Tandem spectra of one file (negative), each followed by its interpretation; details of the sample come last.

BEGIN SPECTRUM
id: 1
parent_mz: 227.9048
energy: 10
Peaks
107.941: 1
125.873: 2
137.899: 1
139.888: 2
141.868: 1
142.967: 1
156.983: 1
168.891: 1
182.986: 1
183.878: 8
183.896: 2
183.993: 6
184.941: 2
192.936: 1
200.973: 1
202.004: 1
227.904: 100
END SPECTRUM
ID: Likely inorganic or metal-containing ion. (p = 0.80).

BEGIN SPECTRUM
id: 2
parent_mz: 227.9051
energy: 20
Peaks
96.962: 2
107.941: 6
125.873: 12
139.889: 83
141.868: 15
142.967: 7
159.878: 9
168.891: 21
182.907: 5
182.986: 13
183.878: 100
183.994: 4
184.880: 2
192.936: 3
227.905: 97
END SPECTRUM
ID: Likely inorganic or metal-containing ion. (p = 0.80).

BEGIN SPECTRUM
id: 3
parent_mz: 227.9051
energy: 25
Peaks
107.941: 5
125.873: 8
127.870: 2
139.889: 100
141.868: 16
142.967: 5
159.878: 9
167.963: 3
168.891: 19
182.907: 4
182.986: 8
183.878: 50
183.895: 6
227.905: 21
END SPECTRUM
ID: Likely inorganic or metal-containing ion. (p = 0.80).

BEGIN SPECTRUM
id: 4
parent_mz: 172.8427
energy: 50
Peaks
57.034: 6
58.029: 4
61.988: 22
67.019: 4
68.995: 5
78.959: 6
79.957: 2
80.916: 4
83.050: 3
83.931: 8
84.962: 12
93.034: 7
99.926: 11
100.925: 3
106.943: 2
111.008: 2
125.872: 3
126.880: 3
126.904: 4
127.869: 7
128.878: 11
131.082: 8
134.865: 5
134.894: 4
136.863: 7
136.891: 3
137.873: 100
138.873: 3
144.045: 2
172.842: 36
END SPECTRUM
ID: Likely inorganic or metal-containing ion. (p = 0.80).

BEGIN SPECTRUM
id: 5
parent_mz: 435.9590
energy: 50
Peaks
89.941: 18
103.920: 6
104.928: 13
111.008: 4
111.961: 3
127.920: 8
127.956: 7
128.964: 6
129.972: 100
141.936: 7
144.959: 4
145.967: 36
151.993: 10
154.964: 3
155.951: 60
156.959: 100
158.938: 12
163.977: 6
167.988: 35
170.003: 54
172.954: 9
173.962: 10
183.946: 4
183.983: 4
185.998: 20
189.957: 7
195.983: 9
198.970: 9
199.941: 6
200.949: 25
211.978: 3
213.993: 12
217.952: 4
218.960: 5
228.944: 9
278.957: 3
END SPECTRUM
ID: Likely inorganic or metal-containing ion. (p = 0.80).

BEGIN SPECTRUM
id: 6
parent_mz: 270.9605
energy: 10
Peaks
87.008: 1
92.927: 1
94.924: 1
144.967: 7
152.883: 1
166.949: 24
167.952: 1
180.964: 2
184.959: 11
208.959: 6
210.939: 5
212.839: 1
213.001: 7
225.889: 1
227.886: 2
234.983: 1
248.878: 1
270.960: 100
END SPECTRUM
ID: Likely inorganic or metal-containing ion. (p = 0.80).

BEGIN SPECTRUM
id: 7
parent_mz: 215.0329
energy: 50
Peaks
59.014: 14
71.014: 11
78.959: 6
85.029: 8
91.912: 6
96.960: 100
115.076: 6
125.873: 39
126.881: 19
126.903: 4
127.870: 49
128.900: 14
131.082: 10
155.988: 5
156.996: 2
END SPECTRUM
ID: Likely inorganic or metal-containing ion. (p = 0.65).

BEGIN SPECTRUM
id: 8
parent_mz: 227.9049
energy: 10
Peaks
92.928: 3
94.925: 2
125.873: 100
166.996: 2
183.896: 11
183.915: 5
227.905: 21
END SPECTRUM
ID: Likely inorganic or metal-containing ion. (p = 0.80).

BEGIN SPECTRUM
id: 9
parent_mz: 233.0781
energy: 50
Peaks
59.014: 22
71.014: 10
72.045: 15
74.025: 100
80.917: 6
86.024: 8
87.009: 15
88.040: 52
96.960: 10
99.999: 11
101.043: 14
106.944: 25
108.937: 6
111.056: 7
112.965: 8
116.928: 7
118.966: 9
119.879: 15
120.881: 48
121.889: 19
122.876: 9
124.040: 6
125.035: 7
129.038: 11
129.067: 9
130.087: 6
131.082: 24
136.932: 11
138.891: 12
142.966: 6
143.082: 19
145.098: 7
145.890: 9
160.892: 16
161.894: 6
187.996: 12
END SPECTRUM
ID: Ion C8H13N2O6-, likely [M-H]- of C8H14N2O6; structure open. (p = 0.78).
Candidates for C8H14N2O6 [M-H]-, with the chance of each: Ethylenediaminetriacetic acid, O=C(O)CNCCN(CC(=O)O)CC(=O)O 0.37 | H-glu-ser-oh, NC(CCC(=O)O)C(=O)NC(CO)C(=O)O 0.04 | something else 0.59

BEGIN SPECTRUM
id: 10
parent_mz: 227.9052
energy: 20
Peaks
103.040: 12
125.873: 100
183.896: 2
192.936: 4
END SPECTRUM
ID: Likely inorganic or metal-containing ion. (p = 0.80).

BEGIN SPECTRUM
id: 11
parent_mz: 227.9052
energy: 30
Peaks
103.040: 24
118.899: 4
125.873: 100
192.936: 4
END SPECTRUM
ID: Likely inorganic or metal-containing ion. (p = 0.80).

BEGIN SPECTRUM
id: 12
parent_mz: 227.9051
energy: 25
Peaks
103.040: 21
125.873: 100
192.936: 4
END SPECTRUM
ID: Likely inorganic or metal-containing ion. (p = 0.80).

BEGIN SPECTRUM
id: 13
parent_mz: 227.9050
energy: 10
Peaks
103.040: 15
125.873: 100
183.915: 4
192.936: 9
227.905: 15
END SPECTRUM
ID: Likely inorganic or metal-containing ion. (p = 0.80).

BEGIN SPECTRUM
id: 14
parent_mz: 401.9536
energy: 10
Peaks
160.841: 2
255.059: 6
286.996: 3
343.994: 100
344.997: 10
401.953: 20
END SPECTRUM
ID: Likely inorganic or metal-containing ion. A better scan would help confirm this. (p = 0.78).

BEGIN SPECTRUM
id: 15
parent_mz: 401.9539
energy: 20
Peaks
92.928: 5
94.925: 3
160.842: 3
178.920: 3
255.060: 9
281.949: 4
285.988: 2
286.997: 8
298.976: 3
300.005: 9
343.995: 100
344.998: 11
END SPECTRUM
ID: Likely inorganic or metal-containing ion. A better scan would help confirm this. (p = 0.78).

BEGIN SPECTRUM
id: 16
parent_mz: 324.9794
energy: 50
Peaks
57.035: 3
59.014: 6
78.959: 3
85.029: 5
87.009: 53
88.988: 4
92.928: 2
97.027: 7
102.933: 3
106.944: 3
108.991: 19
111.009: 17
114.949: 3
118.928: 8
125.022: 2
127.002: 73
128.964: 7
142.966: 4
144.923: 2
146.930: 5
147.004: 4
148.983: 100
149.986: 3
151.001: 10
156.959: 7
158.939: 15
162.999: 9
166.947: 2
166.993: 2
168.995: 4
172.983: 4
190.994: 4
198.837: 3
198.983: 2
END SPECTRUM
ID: Fragments with one fitting formula: 111.009 C5H3O3-, 87.009 C3H3O3-, 59.014 C2H3O2-. No confident formula. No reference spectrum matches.

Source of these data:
Study organism: Homo sapiens
Study: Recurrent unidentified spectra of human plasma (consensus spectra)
